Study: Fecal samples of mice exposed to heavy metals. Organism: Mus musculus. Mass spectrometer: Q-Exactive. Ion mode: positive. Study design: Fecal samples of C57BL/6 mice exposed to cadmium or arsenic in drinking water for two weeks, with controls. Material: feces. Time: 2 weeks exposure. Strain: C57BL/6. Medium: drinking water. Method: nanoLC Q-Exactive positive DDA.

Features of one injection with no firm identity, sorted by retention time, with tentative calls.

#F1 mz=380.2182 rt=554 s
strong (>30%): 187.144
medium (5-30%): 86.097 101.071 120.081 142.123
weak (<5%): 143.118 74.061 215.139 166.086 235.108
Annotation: Likely formula C19H29N3O5 ([M+H]+, ion C19H30N3O5+).

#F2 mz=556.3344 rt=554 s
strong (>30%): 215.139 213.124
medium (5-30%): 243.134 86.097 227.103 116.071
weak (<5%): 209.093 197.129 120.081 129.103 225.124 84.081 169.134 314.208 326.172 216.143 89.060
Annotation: Ion formula probably C26H46N5O8+. This scan alone may not settle the call.
Peak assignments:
86.097: C5H12N+
116.071: C5H10NO2+
120.081: C8H10N+
129.103: C6H13N2O+
197.129: C10H17N2O2+
209.093: C10H13N2O3+
213.124: C10H17N2O3+
215.139: C10H19N2O3+
227.103: C10H15N2O4+
243.134: C11H19N2O4+

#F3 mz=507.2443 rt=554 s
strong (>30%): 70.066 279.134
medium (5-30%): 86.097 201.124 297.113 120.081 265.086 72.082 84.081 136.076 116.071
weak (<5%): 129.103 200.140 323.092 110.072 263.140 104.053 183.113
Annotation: Likely formula C24H34N4O8 ([M+H]+, ion C24H35N4O8+).
Peak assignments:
70.066: C4H8N+
72.082: C4H10N+
84.081: C5H10N+
86.097: C5H12N+
110.072: C5H8N3+
116.071: C5H10NO2+
120.081: C8H10N+
129.103: C6H13N2O+
136.076: C8H10NO+
200.140: C9H18N3O2+
201.124: C9H17N2O3+
265.086: C17H13O3+
279.134: C14H19N2O4+
297.113: C18H17O4+

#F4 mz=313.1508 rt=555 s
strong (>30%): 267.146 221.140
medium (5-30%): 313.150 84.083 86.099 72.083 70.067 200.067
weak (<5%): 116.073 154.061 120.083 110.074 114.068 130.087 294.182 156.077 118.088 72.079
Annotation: Ion formula probably C13H21N4O5+. Class: Carboxylic acids and derivatives.
Peak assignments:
154.061: C6H8N3O2+ (loss of C7H13NO3)
200.067: C7H10N3O4+ (loss of C6H11NO)
267.146: C12H19N4O3+ (loss of CH2O2)
313.150: C13H21N4O5+ precursor

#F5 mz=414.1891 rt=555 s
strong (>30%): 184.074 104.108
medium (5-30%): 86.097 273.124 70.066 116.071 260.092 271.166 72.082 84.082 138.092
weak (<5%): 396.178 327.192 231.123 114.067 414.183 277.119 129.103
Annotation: A weak lead: LPC 8:1;O2, C16H32NO9P, [M+H]+.
Peak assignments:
70.066: C4H8N+
72.082: C4H10N+
84.082: C5H10N+
86.097: C5H12N+
104.108: C5H14NO+
116.071: C5H10NO2+
138.092: C8H12NO+
184.074: C5H15NO4P+
231.123: C11H19O5+ (loss of C5H14NO4P)
396.178: C16H31NO8P+ (loss of H2O)

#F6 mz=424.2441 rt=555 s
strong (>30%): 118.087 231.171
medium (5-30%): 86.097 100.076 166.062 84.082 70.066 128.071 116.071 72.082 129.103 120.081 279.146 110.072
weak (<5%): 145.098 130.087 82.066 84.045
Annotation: Likely formula C21H33N3O6 ([M+H]+, ion C21H34N3O6+). Class: Carboxylic acids and derivatives.
Peak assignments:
70.066: C4H8N+
72.082: C4H10N+
84.082: C5H10N+
86.097: C5H12N+
100.076: C5H10NO+
110.072: C5H8N3+
116.071: C5H10NO2+
118.087: C5H12NO2+
120.081: C8H10N+
128.071: C6H10NO2+
129.103: C6H13N2O+
145.098: C6H13N2O2+
166.062: C7H8N3O2+
231.171: C11H23N2O3+ (loss of C10H11NO3)

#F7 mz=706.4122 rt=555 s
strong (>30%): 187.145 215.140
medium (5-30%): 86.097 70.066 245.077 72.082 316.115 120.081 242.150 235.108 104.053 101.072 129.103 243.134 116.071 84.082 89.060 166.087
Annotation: Fragments with one fitting formula: 120.081 C8H10N+, 116.071 C5H10NO2+, 101.072 C4H9N2O+, 89.060 C4H9O2+, 86.097 C5H12N+, 84.082 C5H10N+, 72.082 C4H10N+, 70.066 C4H8N+.

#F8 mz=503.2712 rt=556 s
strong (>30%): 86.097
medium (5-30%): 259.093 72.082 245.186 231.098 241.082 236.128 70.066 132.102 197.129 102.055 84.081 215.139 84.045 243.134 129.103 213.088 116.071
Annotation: Ion formula probably C22H39N4O9+.
Peak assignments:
70.066: C4H8N+
72.082: C4H10N+
84.045: C4H6NO+
84.081: C5H10N+
86.097: C5H12N+
102.055: C4H8NO2+
116.071: C5H10NO2+
129.103: C6H13N2O+
132.102: C6H14NO2+
197.129: C10H17N2O2+
213.088: C9H13N2O4+
215.139: C10H19N2O3+
231.098: C9H15N2O5+
236.128: C13H18NO3+
241.082: C10H13N2O5+
243.134: C11H19N2O4+
245.186: C12H25N2O3+
259.093: C10H15N2O6+
Ranked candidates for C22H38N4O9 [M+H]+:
CC(C)CC(N)C(=O)NC(CCC(=O)O)C(=O)NC(CCC(=O)O)C(=O)NC(CC(C)C)C(=O)O 0.13
none of these 0.87

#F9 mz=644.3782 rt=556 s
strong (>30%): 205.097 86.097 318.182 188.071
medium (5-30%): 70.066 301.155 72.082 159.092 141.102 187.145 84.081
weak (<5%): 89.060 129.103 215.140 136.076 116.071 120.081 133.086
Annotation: Fragments with one fitting formula: 159.092 C10H11N2+, 86.097 C5H12N+, 84.081 C5H10N+, 72.082 C4H10N+, 70.066 C4H8N+.

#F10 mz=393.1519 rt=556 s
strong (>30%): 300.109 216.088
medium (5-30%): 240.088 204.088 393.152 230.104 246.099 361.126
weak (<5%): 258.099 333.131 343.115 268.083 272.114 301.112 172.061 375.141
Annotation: Tentatively COC(=O)NC(C(=O)OC)C(O)Cc1c(C)nc2n(C)c3nc[nH]c3c(=O)n12 (C16H20N6O6, [M+H]+). Class: Carboxylic acids and derivatives.
Peak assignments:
300.109: C14H14N5O3+ (loss of C2H7NO3)
361.126: C15H17N6O5+ (loss of CH4O)
393.152: C16H21N6O6+ precursor
Ranked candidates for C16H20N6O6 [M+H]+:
COC(=O)NC(C(=O)OC)C(O)Cc1c(C)nc2n(C)c3nc[nH]c3c(=O)n12 0.67
COC(=O)NC(CC(O)c1c(C)nc2n(C)c3nc[nH]c3c(=O)n12)C(=O)OC (in silico) 0.03
none of these 0.30

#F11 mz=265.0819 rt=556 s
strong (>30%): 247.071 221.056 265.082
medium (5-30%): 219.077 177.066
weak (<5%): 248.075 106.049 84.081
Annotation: Ion formula probably C12H13N2O5+. This scan alone may not settle the call.
Peak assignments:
177.066: C9H9N2O2+ (loss of C3H4O3)
219.077: C11H11N2O3+ (loss of CH2O2)
221.056: C10H9N2O4+ (loss of C2H4O)
247.071: C12H11N2O4+ (loss of H2O)
265.082: C12H13N2O5+ precursor

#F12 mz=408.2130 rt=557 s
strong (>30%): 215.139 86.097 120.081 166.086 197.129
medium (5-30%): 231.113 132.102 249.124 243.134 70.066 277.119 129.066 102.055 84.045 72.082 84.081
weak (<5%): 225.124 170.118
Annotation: Tentatively Glu-Ile-Phe, CCC(C)C(NC(=O)C(N)CCC(=O)O)C(=O)NC(Cc1ccccc1)C(=O)O or a related isomer (C20H29N3O6, [M+H]+). Class: Polypeptides.
Peak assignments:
70.066: C4H8N+
72.082: C4H10N+
84.045: C4H6NO+
84.081: C5H10N+
86.097: C5H12N+
102.055: C4H8NO2+
120.081: C8H10N+
129.066: C5H9N2O2+
132.102: C6H14NO2+
166.086: C9H12NO2+
170.118: C9H16NO2+
197.129: C10H17N2O2+
215.139: C10H19N2O3+ (loss of C10H11NO3)
225.124: C11H17N2O3+ (loss of C9H13NO3)
231.113: C13H15N2O2+ (loss of C7H15NO4)
243.134: C11H19N2O4+ (loss of C9H11NO2)
249.124: C13H17N2O3+ (loss of C7H13NO3)
277.119: C14H17N2O4+ (loss of C6H13NO2)
Ranked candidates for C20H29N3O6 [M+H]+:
Glu-Leu-Phe, CC(C)CC(NC(=O)C(N)CCC(=O)O)C(=O)NC(Cc1ccccc1)C(=O)O 0.30
Glu-Ile-Phe, CCC(C)C(NC(=O)C(N)CCC(=O)O)C(=O)NC(Cc1ccccc1)C(=O)O 0.28
none of these 0.42

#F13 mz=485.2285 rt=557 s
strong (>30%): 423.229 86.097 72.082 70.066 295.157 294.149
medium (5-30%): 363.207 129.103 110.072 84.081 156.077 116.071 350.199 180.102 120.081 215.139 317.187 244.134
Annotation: Ion formula probably C26H33N2O7+.
Peak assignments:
70.066: C4H8N+
72.082: C4H10N+
84.081: C5H10N+
86.097: C5H12N+
116.071: C5H10NO2+
120.081: C8H10N+
129.103: C6H13N2O+
180.102: C10H14NO2+
215.139: C10H19N2O3+
244.134: C15H18NO2+
294.149: C19H20NO2+ (loss of C7H13NO5)
295.157: C16H23O5+ (loss of C10H10N2O2)
317.187: C18H25N2O3+ (loss of C8H8O4)
350.199: C19H28NO5+ (loss of C7H5NO2)
363.207: C23H27N2O2+ (loss of C3H6O5)
423.229: C25H31N2O4+ (loss of CH2O3)

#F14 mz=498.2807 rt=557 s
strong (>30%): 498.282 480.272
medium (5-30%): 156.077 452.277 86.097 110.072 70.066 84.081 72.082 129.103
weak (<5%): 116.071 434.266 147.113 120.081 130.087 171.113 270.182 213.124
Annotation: Ion formula probably C24H40N3O8+. Class: Carboxylic acids and derivatives. This scan alone may not settle the call.
Peak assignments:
70.066: C4H8N+
72.082: C4H10N+
84.081: C5H10N+
86.097: C5H12N+
110.072: C5H8N3+
116.071: C5H10NO2+
120.081: C8H10N+
129.103: C6H13N2O+
130.087: C6H12NO2+
147.113: C6H15N2O2+
156.077: C6H10N3O2+
171.113: C8H15N2O2+
213.124: C10H17N2O3+
270.182: C13H24N3O3+
434.266: C23H36N3O5+ (loss of CH2O2 + H2O)
452.277: C23H38N3O6+ (loss of CH2O2)
480.272: C24H38N3O7+ (loss of H2O)
498.282: C24H40N3O8+ precursor

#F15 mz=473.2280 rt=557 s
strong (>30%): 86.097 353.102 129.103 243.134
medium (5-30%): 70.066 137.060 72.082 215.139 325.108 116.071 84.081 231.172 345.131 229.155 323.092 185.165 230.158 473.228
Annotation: Ion formula probably C20H33N4O9+. This scan alone may not settle the call.
Peak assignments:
70.066: C4H8N+
72.082: C4H10N+
84.081: C5H10N+
86.097: C5H12N+
116.071: C5H10NO2+
129.103: C6H13N2O+
137.060: C8H9O2+
185.165: C10H21N2O+
215.139: C10H19N2O3+
229.155: C11H21N2O3+
231.172: C11H23N2O3+
243.134: C11H19N2O4+
345.131: C14H21N2O8+ (loss of C6H12N2O)
473.228: C20H33N4O9+ precursor

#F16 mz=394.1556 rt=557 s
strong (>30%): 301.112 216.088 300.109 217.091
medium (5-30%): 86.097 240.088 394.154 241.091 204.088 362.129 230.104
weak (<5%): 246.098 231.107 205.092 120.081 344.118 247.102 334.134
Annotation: Ion formula probably C16H21N6O6+. The selected precursor is its M+1 isotope peak.

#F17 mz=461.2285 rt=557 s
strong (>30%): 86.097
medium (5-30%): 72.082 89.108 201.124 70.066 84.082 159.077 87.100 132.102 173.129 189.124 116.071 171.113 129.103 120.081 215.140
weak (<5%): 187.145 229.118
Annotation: Ranked ion formulas (unconfirmed): C24H33N2O7+, score 0.54. Under C24H33N2O7+: fragments: 229.118 C10H17N2O4+, 215.140 C10H19N2O3+, 201.124 C9H17N2O3+, 189.124 C8H17N2O3+, 187.145 C9H19N2O2+, 173.129 C8H17N2O2+, 171.113 C8H15N2O2+, 159.077 C6H11N2O3+, 132.102 C6H14NO2+, 129.103 C6H13N2O+, 120.081 C8H10N+, 116.071 C5H10NO2+, 89.108 C4H13N2+, 86.097 C5H12N+, 84.082 C5H10N+, 72.082 C4H10N+, 70.066 C4H8N+.

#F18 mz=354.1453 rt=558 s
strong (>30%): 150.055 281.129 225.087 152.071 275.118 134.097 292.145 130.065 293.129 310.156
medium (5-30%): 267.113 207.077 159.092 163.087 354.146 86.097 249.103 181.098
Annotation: Likely formula C19H19N3O4 ([M+H]+, ion C19H20N3O4+).
Peak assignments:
86.097: C5H12N+
130.065: C9H8N+
134.097: C9H12N+
150.055: C8H8NO2+
152.071: C8H10NO2+
159.092: C10H11N2+ (loss of C9H9NO4)
163.087: C9H11N2O+ (loss of C10H9NO3)
181.098: C9H13N2O2+ (loss of C10H7NO2)
207.077: C10H11N2O3+ (loss of C9H9NO)
225.087: C10H13N2O4+ (loss of C9H7N)
249.103: C16H13N2O+ (loss of C3H7NO3)
267.113: C16H15N2O2+ (loss of C3H5NO2)
275.118: C18H15N2O+ (loss of CH5NO3)
281.129: C17H17N2O2+ (loss of C2H3NO2)
292.145: C18H18N3O+ (loss of CH2O3)
293.129: C18H17N2O2+ (loss of CH3NO2)
310.156: C18H20N3O2+ (loss of CO2)
354.146: C19H20N3O4+ precursor
Ranked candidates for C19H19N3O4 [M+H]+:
Cc1ncc(CO)c(C2NC(C(=O)O)Cc3c2[nH]c2ccccc32)c1O 0.46
Cc1ncc(CO)c(C=NC(Cc2c[nH]c3ccccc23)C(=O)O)c1O 0.09
O=C(O)C1=CC(=CC=NC(Cc2c[nH]c3ccccc23)C(=O)O)CCN1 0.03
none of these 0.42

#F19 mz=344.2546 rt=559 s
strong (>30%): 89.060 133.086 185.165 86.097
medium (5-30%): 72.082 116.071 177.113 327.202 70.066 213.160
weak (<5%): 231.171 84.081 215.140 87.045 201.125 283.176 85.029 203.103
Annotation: Tentatively Val-Leu-Ile, CCC(C)C(NC(=O)C(CC(C)C)NC(=O)C(N)C(C)C)C(=O)O or a related isomer (C17H33N3O4, [M+H]+).
Peak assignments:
70.066: C4H8N+
72.082: C4H10N+
86.097: C5H12N+
116.071: C5H10NO2+
185.165: C10H21N2O+ (loss of C7H13NO3)
213.160: C11H21N2O2+ (loss of C6H13NO2)

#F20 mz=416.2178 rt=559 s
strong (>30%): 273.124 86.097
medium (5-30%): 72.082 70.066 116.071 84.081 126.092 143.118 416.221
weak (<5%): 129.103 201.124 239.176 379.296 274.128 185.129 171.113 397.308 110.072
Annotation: Fragments with one fitting formula: 116.071 C5H10NO2+, 86.097 C5H12N+, 84.081 C5H10N+, 72.082 C4H10N+, 70.066 C4H8N+. Ranked ion formulas (unconfirmed): C22H30N3O5+, score 0.28.

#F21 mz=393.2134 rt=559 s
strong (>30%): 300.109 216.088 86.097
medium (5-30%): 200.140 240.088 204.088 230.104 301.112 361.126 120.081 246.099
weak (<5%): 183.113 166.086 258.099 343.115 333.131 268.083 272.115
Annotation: Composition C19H29N4O5+; not identified further. Class: Polypeptides.
Peak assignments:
86.097: C5H12N+
120.081: C8H10N+
166.086: C9H12NO2+
183.113: C9H15N2O2+
200.140: C9H18N3O2+ (loss of C10H11NO3)
204.088: C8H14NO5+ (loss of C11H15N3)
216.088: C9H14NO5+ (loss of C10H15N3)
230.104: C10H16NO5+ (loss of C9H13N3)
240.088: C11H14NO5+ (loss of C8H15N3)

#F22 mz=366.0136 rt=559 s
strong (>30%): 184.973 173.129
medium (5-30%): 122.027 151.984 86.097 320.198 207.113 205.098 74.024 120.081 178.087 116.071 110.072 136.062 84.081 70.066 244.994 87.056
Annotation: Fragments with one fitting formula: 120.081 C8H10N+, 116.071 C5H10NO2+, 87.056 C3H7N2O+, 86.097 C5H12N+, 84.081 C5H10N+, 74.024 C2H4NO2+, 70.066 C4H8N+.

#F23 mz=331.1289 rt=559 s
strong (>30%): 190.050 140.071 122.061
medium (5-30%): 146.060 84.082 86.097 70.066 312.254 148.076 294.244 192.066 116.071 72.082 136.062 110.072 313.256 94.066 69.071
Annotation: Ion formula probably C17H19N2O5+.
Peak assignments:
69.071: C5H9+
70.066: C4H8N+
72.082: C4H10N+
84.082: C5H10N+
86.097: C5H12N+
94.066: C6H8N+
116.071: C5H10NO2+
122.061: C7H8NO+
140.071: C7H10NO2+ (loss of C10H9NO3)
146.060: C9H8NO+ (loss of C8H11NO4)
148.076: C9H10NO+ (loss of C8H9NO4)
190.050: C10H8NO3+ (loss of C7H11NO2)
192.066: C10H10NO3+ (loss of C7H9NO2)

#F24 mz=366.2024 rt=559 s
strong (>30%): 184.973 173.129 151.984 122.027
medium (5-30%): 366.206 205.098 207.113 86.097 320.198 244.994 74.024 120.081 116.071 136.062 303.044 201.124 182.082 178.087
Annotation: Composition C18H28N3O5+; not identified further. Class: Polypeptides.
Peak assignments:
74.024: C2H4NO2+
86.097: C5H12N+
116.071: C5H10NO2+
120.081: C8H10N+
136.062: C4H10NO4+
173.129: C8H17N2O2+ (loss of C10H11NO3)
178.087: C10H12NO2+ (loss of C8H16N2O3)
182.082: C9H12NO3+ (loss of C9H16N2O2)
201.124: C9H17N2O3+ (loss of C9H11NO2)
205.098: C11H13N2O2+ (loss of C7H15NO3)
207.113: C11H15N2O2+ (loss of C7H13NO3)
320.198: C17H26N3O3+ (loss of CH2O2)
366.206: C18H28N3O5+ precursor

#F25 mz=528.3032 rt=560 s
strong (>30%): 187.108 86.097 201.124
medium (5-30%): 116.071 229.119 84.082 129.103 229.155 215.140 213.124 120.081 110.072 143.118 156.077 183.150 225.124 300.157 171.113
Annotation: Likely formula C24H41N5O8 ([M+H]+, ion C24H42N5O8+). Class: Polypeptides.
Peak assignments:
84.082: C5H10N+
86.097: C5H12N+
110.072: C5H8N3+
116.071: C5H10NO2+
120.081: C8H10N+
129.103: C6H13N2O+
143.118: C7H15N2O+
156.077: C6H10N3O2+
171.113: C8H15N2O2+
183.150: C10H19N2O+
187.108: C8H15N2O3+
201.124: C9H17N2O3+
213.124: C10H17N2O3+
215.140: C10H19N2O3+
225.124: C11H17N2O3+
229.119: C10H17N2O4+
300.157: C13H22N3O5+
